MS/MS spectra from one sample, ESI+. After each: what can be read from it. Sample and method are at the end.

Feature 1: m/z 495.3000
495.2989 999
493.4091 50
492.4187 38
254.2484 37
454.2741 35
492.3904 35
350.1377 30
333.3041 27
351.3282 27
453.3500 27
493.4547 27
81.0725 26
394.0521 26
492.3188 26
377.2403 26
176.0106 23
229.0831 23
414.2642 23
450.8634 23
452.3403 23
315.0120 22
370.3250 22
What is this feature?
Tentative composition C29H45NaO3P+. Another ion of the same compound would help confirm this. tR 11.4 min.

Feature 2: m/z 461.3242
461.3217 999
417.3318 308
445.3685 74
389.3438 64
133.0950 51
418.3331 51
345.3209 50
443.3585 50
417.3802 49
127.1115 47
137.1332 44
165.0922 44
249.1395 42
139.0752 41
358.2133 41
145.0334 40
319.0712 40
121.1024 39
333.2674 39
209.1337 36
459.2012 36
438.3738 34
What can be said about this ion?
Tentative composition C28H45O5+. This spectrum alone may not be enough to confirm it. tR 11.4 min.

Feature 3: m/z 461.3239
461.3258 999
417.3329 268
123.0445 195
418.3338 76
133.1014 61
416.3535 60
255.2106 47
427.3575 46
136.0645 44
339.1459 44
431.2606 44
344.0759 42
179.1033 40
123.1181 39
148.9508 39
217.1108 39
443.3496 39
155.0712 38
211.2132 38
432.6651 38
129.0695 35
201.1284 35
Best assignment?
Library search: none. Formula: undetermined. Losses from the precursor: CO2 to 417.3329. Fragments with one fitting formula: 133.1014 C10H13+, 129.0695 C10H9+. tR 11.4 min.

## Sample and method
Species: Mus musculus
Instrument: maXis
Study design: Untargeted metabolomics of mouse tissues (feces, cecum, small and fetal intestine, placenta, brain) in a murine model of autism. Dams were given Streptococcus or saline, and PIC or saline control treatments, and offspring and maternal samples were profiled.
Run details: treatment: Streptococcus with saline; material: feces
Dataset: CalTech murine model autism study
